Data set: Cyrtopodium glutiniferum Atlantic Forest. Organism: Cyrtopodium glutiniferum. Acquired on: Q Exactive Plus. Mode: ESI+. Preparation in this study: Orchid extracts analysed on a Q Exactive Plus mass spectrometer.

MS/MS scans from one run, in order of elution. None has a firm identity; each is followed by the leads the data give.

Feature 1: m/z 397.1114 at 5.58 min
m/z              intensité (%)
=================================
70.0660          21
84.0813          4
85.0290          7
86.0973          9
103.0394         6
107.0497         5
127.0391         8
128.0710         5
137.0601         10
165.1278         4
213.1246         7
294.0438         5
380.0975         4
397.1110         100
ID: By mass alone: 165.1278 C11H17O+, 128.0710 C6H10NO2+, 107.0497 C7H7O+, 103.0394 C4H7O3+, 86.0973 C5H12N+, 85.0290 C4H5O2+, 84.0813 C5H10N+.

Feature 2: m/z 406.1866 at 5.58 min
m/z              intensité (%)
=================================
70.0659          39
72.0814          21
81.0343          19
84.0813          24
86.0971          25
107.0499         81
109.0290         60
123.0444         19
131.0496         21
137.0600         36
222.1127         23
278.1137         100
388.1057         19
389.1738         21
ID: By mass alone: 123.0444 C7H7O2+, 109.0290 C6H5O2+, 107.0499 C7H7O+, 86.0971 C5H12N+, 84.0813 C5H10N+, 81.0343 C5H5O+, 72.0814 C4H10N+, 70.0659 C4H8N+.

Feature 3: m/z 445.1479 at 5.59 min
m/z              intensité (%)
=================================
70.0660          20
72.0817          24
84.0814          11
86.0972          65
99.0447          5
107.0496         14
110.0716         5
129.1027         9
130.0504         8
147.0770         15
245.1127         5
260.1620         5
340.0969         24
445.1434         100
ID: By mass alone: 147.0770 C5H11N2O3+, 130.0504 C5H8NO3+, 129.1027 C6H13N2O+, 110.0716 C5H8N3+, 107.0496 C7H7O+, 99.0447 C5H7O2+, 86.0972 C5H12N+, 84.0814 C5H10N+.

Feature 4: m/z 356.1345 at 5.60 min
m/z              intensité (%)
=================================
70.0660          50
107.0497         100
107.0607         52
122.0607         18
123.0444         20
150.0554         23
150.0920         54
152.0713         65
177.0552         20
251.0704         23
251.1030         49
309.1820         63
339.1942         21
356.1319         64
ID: By mass alone: 152.0713 C8H10NO2+, 150.0920 C9H12NO+, 150.0554 C8H8NO2+, 123.0444 C7H7O2+, 122.0607 C7H8NO+, 107.0607 C6H7N2+, 107.0497 C7H7O+.

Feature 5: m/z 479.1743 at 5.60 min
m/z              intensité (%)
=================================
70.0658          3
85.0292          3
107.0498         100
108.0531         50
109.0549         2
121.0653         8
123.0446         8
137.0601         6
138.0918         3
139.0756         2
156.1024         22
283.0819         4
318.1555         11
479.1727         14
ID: Ion C18H32NaO13+, likely [M+Na]+ of C18H32O13; structure open. Another ion of the same compound would help confirm this. Estimated probability 0.83.
Peak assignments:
- 107.0498 C7H7O+
- 121.0653 C8H9O+
- 123.0446 C7H7O2+
- 137.0601 C8H9O2+
- 479.1727 precursor

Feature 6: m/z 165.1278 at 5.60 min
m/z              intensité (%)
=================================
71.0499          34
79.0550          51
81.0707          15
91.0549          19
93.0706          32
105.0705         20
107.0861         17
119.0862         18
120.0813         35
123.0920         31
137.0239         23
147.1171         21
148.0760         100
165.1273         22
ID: Losses from the precursor: H2O to 147.1171, C2H6O to 119.0862. By mass alone: 147.1171 C11H15+, 123.0920 C7H11N2+, 120.0813 C8H10N+, 119.0862 C9H11+, 107.0861 C8H11+, 105.0705 C8H9+, 93.0706 C7H9+, 91.0549 C7H7+, 81.0707 C6H9+, 79.0550 C6H7+, 71.0499 C4H7O+.

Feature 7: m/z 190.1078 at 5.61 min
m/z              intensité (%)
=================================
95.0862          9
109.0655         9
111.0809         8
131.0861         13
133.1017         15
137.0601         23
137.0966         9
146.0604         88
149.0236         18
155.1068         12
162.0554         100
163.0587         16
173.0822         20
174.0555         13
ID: Ion C8H16NO4+, likely [M+NH4]+ of C8H12O4; structure open. Much of the strong signal is not assigned to this ion.

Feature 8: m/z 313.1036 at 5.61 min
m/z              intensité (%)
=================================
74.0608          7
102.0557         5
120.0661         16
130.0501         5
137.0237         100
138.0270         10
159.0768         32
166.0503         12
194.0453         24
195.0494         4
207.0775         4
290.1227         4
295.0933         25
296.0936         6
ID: [M+H]+ of C13H16N2O7; a weak lead is CC(O)C(NC(=O)CNC(=O)c1cccc(O)c1O)C(=O)O or something close to it. Likely class: Carboxylic acids and derivatives. Estimated probability 0.52.
Ranked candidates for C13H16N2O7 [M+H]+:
- CC(O)C(NC(=O)CNC(=O)c1cccc(O)c1O)C(=O)O (0.47)
- something else (0.53)
Peak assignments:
- 74.0608 C3H8NO+
- 102.0557 C4H8NO2+
- 120.0661 C4H10NO3+
- 130.0501 C5H8NO3+
- 137.0237 C7H5O3+
- 159.0768 C6H11N2O3+
- 166.0503 C8H8NO3+
- 194.0453 C9H8NO4+
- 295.0933 C13H15N2O6+

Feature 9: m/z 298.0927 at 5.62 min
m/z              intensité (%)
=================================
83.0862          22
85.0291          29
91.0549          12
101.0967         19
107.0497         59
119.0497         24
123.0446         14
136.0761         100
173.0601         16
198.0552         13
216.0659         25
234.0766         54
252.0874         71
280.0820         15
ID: [M+H]+ of C13H15NO7; a weak lead is O=C(O)CC(O)C(=O)NC(Cc1ccc(O)cc1)C(=O)O or something close to it. Likely class: Carboxylic acids and derivatives. Estimated probability 0.51.
Ranked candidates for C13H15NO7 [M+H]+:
- O=C(O)CC(O)C(=O)NC(Cc1ccc(O)cc1)C(=O)O (0.28)
- O=C(CC(O)C(=O)O)NC(Cc1ccc(O)cc1)C(=O)O (in silico) (0.04)
- something else (0.68)
Peak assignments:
- 83.0862 C6H11+
- 85.0291 C4H5O2+
- 91.0549 C7H7+
- 107.0497 C7H7O+
- 119.0497 C8H7O+
- 123.0446 C7H7O2+
- 136.0761 C8H10NO+
- 173.0601 C11H9O2+
- 198.0552 C12H8NO2+
- 216.0659 C12H10NO3+
- 234.0766 C12H12NO4+
- 252.0874 C12H14NO5+

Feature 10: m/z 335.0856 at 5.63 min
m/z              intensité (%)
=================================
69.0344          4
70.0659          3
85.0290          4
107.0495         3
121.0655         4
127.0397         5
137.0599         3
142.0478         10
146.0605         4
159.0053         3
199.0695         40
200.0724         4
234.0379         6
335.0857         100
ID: [M+Na]+ of C13H16N2O7; a weak lead is CC(O)C(NC(=O)CNC(=O)c1cccc(O)c1O)C(=O)O or something close to it. Likely class: Carboxylic acids and derivatives. Another ion of the same compound would help confirm this. Estimated probability 0.54.
Peak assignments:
- 69.0344 C4H5O+
- 70.0659 C4H8N+
- 85.0290 C4H5O2+
- 107.0495 C7H7O+
- 121.0655 C8H9O+
- 127.0397 C6H7O3+
- 137.0599 C8H9O2+
- 142.0478 C4H9NNaO3+
- 146.0605 C9H8NO+
- 199.0695 C6H12N2NaO4+
- 234.0379 C9H9NNaO5+
- 335.0857 precursor

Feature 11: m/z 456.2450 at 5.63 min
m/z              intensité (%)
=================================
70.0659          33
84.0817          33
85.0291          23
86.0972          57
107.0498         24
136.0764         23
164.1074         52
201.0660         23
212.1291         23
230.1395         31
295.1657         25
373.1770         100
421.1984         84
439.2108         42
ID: By mass alone: 164.1074 C10H14NO+, 136.0764 C8H10NO+, 107.0498 C7H7O+, 86.0972 C5H12N+, 85.0291 C4H5O2+, 84.0817 C5H10N+, 70.0659 C4H8N+.

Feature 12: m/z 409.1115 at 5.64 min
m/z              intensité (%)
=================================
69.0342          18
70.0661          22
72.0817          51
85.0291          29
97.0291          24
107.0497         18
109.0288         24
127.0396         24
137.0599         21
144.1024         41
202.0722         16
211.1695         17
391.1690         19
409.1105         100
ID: By mass alone: 144.1024 C7H14NO2+, 127.0396 C6H7O3+, 109.0288 C6H5O2+, 107.0497 C7H7O+, 97.0291 C5H5O2+, 85.0291 C4H5O2+, 69.0342 C4H5O+.

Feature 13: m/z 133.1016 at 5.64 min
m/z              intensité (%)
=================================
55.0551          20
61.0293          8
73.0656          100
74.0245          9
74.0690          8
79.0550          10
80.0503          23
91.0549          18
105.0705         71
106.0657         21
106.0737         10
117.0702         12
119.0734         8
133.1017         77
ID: Composition C10H13+; not identified further. This scan alone may not settle the call.

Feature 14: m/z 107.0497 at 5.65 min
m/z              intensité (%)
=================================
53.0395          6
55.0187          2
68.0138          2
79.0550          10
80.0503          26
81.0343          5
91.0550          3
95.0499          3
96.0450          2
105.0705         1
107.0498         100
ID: Composition C7H7O+; not identified further.

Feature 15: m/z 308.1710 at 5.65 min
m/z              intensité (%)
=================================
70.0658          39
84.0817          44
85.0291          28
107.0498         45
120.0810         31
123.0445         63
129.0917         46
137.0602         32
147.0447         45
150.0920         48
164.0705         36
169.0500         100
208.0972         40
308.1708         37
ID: Composition C13H26NO7+; not identified further. This scan alone may not settle the call. Estimated probability 0.96.
Peak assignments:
- 85.0291 C4H5O2+
- 107.0498 C7H7O+
- 123.0445 C7H7O2+
- 129.0917 C7H13O2+
- 137.0602 C8H9O2+
- 147.0447 C9H7O2+
- 150.0920 C9H12NO+
- 164.0705 C9H10NO2+
- 169.0500 C8H9O4+
- 208.0972 C11H14NO3+
- 308.1708 precursor

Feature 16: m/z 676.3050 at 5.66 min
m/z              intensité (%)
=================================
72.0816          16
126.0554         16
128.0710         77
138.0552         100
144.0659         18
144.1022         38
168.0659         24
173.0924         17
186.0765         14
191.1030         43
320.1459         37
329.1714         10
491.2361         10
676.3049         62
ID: Ion C28H46N5O14+, likely [M+H]+ of C28H45N5O14; structure open. Estimated probability 0.71.
Ranked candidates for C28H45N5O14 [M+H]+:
- CC(=O)NC1C2OCC(O2)C(O)C1OC(C)C(=O)NC(C(=O)NC(CCC(=O)NC(CCCC(N)C(=O)O)C(=O)O)C(=O)O)C(C)C (in silico) (0.12)
- something else (0.88)
Peak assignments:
- 72.0816 C4H10N+
- 126.0554 C6H8NO2+
- 128.0710 C6H10NO2+
- 138.0552 C7H8NO2+
- 144.0659 C6H10NO3+
- 144.1022 C7H14NO2+
- 168.0659 C8H10NO3+
- 173.0924 C7H13N2O3+
- 186.0765 C8H12NO4+
- 191.1030 C7H15N2O4+
- 676.3049 precursor

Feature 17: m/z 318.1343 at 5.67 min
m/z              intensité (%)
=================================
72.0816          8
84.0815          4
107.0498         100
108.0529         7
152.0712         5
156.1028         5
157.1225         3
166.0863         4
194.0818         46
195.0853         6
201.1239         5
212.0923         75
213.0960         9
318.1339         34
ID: Best ion formula, uncertain: C17H20NO5+. Estimated probability 0.53.
Peak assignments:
- 72.0816 C4H10N+
- 107.0498 C7H7O+
- 152.0712 C8H10NO2+
- 156.1028 C8H14NO2+
- 194.0818 C10H12NO3+
- 212.0923 C10H14NO4+
- 318.1339 precursor

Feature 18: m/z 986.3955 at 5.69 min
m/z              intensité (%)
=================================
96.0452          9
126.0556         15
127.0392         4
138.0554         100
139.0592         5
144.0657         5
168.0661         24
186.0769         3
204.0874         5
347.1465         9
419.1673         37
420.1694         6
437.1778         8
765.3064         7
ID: By mass alone: 168.0661 C8H10NO3+, 138.0554 C7H8NO2+, 126.0556 C6H8NO2+, 96.0452 C5H6NO+.

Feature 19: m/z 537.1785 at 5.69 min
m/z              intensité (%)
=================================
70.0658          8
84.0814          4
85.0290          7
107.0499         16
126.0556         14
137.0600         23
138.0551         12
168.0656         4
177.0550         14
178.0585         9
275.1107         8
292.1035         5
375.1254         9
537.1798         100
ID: By mass alone: 126.0556 C6H8NO2+, 107.0499 C7H7O+, 85.0290 C4H5O2+, 84.0814 C5H10N+, 70.0658 C4H8N+.

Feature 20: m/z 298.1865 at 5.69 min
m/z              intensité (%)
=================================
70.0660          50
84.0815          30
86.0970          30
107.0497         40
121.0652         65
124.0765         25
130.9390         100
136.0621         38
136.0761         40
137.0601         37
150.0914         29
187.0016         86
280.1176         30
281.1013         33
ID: Best ion formula, uncertain: C12H28NO7+. The call may need more than this one scan. Estimated probability 0.64.
Peak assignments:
- 107.0497 C7H7O+
- 121.0652 C8H9O+
- 137.0601 C8H9O2+
- 150.0914 C9H12NO+

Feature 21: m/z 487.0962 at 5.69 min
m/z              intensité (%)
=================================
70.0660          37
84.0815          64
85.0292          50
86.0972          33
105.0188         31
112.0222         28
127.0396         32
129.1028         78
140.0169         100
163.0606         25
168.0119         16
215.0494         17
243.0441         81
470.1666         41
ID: By mass alone: 129.1028 C6H13N2O+, 127.0396 C6H7O3+, 105.0188 C3H5O4+, 86.0972 C5H12N+, 85.0292 C4H5O2+, 84.0815 C5H10N+. Candidate ion formulas, none certain: C26H19N2O6S+ 0.18.

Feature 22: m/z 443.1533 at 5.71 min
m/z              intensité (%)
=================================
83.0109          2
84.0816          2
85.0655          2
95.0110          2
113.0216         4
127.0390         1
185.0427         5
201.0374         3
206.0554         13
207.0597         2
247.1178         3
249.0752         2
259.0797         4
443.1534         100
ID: By mass alone: 85.0655 C5H9O+, 84.0816 C5H10N+.

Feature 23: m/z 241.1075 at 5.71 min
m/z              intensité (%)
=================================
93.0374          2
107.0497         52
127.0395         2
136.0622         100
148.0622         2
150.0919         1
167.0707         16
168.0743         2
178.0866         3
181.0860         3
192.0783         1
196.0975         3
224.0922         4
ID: Composition C12H17O5+; not identified further. This scan alone may not settle the call. Much of the strong signal is not assigned to this ion.

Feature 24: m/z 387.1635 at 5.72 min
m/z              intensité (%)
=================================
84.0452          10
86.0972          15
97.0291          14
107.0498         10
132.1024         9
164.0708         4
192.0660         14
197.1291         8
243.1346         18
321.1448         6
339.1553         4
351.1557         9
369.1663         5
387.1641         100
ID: By mass alone: 132.1024 C6H14NO2+, 107.0498 C7H7O+, 97.0291 C5H5O2+, 86.0972 C5H12N+, 84.0452 C4H6NO+.

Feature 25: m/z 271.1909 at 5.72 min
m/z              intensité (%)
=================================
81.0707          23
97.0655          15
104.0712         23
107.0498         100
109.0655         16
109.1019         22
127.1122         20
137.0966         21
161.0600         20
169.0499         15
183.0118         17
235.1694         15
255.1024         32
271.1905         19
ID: Ion C15H27O4+, likely [M+H]+ of C15H26O4; structure open. Estimated probability 0.85.
Peak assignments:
- 81.0707 C6H9+
- 97.0655 C6H9O+
- 107.0498 C7H7O+
- 109.0655 C7H9O+
- 109.1019 C8H13+
- 127.1122 C8H15O+
- 137.0966 C9H13O+
- 271.1905 precursor

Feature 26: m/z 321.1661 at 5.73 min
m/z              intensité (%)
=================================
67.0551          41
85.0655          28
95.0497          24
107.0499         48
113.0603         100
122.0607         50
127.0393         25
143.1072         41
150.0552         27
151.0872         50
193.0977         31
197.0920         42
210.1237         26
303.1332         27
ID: Best ion formula, uncertain: C13H25N2O7+. The call may need more than this one scan. Estimated probability 0.58.
Peak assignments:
- 67.0551 C5H7+
- 85.0655 C5H9O+
- 95.0497 C6H7O+
- 107.0499 C7H7O+
- 113.0603 C6H9O2+
- 122.0607 C7H8NO+
- 127.0393 C6H7O3+
- 143.1072 C8H15O2+
- 150.0552 C8H8NO2+
- 151.0872 C8H11N2O+
- 193.0977 C10H13N2O2+
- 303.1332 C13H21NO7+•

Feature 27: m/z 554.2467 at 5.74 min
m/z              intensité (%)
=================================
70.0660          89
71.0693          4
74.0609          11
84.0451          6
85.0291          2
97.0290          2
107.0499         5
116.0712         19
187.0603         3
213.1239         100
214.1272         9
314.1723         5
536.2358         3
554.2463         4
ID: By mass alone: 116.0712 C5H10NO2+, 84.0451 C4H6NO+, 74.0609 C3H8NO+, 70.0660 C4H8N+.

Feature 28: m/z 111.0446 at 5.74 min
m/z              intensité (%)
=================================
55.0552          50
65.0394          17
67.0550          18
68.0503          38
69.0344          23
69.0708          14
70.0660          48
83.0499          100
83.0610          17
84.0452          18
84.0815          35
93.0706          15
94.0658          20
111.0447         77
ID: Losses from the precursor: CO to 83.0499, C2H2O to 69.0344, CO2 to 67.0550, CH2O2 to 65.0394. By mass alone: 83.0499 C5H7O+, 67.0550 C5H7+.

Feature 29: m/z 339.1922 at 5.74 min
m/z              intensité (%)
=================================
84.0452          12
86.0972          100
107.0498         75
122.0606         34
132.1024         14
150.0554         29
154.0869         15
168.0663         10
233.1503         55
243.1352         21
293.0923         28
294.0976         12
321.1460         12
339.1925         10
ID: By mass alone: 168.0663 C8H10NO3+, 154.0869 C8H12NO2+, 150.0554 C8H8NO2+, 132.1024 C6H14NO2+, 122.0606 C7H8NO+, 107.0498 C7H7O+, 86.0972 C5H12N+, 84.0452 C4H6NO+. Candidate ion formulas, none certain: C17H27N2O5+ 0.47.
